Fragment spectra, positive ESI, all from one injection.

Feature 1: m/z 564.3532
76.040, 14 (C2H6NO2+) | 89.061, 8 | 104.071, 18 (C4H10NO2+) | 115.076, 24 (C6H11O2+) | 117.055, 16 (C5H9O3+) | 132.066, 26 (C5H10NO3+) | 135.081, 23 (C9H11O+) | 135.117, 9 (C10H15+) | 158.081, 8 (C7H12NO3+) | 173.096, 14 (C12H13O+) | 186.222, 10 (C12H28N+) | 191.107, 10 (C12H15O2+) | 209.116, 14 | 209.135, 8 | 213.164, 9 (C16H21+) | 215.179, 13 (C16H23+) | 227.143, 10 (C16H19O+) | 229.159, 9 (C16H21O+) | 319.243, 17 | 321.258, 28 (C24H33+) | 337.253, 32 (C24H33O+) | 339.268, 41 (C24H35O+) | 355.263, 23 (C24H35O2+) | 414.300, 36 (C26H40NO3+ (loss of C5H10O5)) | 415.304, 12 | 470.326, 100 (C29H44NO4+ (loss of C2H6O4)) | 488.336, 16 | 530.348, 14
Annotation: Ion C31H50NO8+, likely [M+H]+ of C31H49NO8; structure open. Class: Steroids and steroid derivatives. Confidence 0.84. Elutes at 11.0 min.

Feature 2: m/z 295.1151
57.071, 6 (C4H9+) | 73.066, 19 (C4H9O+) | 85.066, 5 (C5H9O+) | 91.055, 48 (C7H7+) | 95.087, 5 (C7H11+) | 101.060, 63 (C5H9O2+ (loss of C8H11NaO4)) | 105.071, 99 (C8H9+ (loss of C5H11NaO6)) | 106.074, 10 | 109.065, 5 (C7H9O+ (loss of C6H11NaO5)) | 109.102, 6 (C8H13+ (loss of C5H7NaO6)) | 111.045, 6 (C6H7O2+ (loss of C7H13NaO4)) | 115.076, 10 (C6H11O2+ (loss of C7H9NaO4)) | 117.055, 17 (C5H9O3+ (loss of C8H11NaO3)) | 118.058, 8 | 136.063, 4 | 143.071, 100 | 144.074, 6 | 159.065, 9 (C7H11O4+ (loss of C6H9NaO2)) | 160.069, 7 | 169.086, 6 (C9H13O3+ (loss of C4H7NaO3)) | 185.118, 52 (C10H17O3+ (loss of C3H3NaO3)) | 186.121, 6 | 191.107, 58 (C12H15O2+ (loss of CH5NaO4)) | 192.110, 5 | 227.052, 7 | 233.115, 14 (C12H18NaO3+ (loss of CH2O3)) | 234.119, 5 | 295.115, 22 (precursor)
Annotation: Ion C13H20NaO6+, likely [M+Na]+ of C13H20O6; structure open. Confidence 0.78. Elutes at 11.0 min.

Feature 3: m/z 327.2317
69.071, 7 (C5H9+) | 81.071, 9 (C6H9+) | 83.086, 8 (C6H11+) | 95.086, 20 (C7H11+) | 98.985, 48 | 99.045, 7 (C5H7O2+) | 105.071, 10 (C8H9+) | 107.050, 100 (C7H7O+) | 107.086, 15 (C8H11+) | 108.053, 8 | 109.102, 19 (C8H13+) | 115.076, 11 (C6H11O2+) | 117.055, 7 | 121.029, 7 (C7H5O2+) | 121.065, 10 (C8H9O+) | 121.102, 14 (C9H13+) | 123.117, 10 (C9H15+) | 135.117, 8 (C10H15+ (loss of C12H16O2)) | 145.065, 8 (C10H9O+ (loss of C12H22O)) | 149.133, 17 (C11H17+ (loss of C11H14O2)) | 159.081, 7 (C11H11O+ (loss of C11H20O)) | 165.091, 11 (C10H13O2+ (loss of C12H18)) | 173.096, 38 (C12H13O+ (loss of C10H18O)) | 187.060, 8 | 187.112, 10 (C13H15O+ (loss of C9H16O)) | 187.133, 8 | 213.128, 16 (C15H17O+ (loss of C7H14O)) | 309.221, 7 (C22H29O+ (loss of H2O))
Annotation: Ion C22H31O2+, likely [M+H]+ of C22H30O2; structure open. Confidence 0.88. Elutes at 11.0 min.

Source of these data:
Organism: Fusarium fujikuroi
Mass spectrometer: Q Exactive
Material: culture extract
Medium: high-nitrogen ICI medium (60 mM NH4NO3)
Treatment: unconditioned medium control
Title: Fusarium
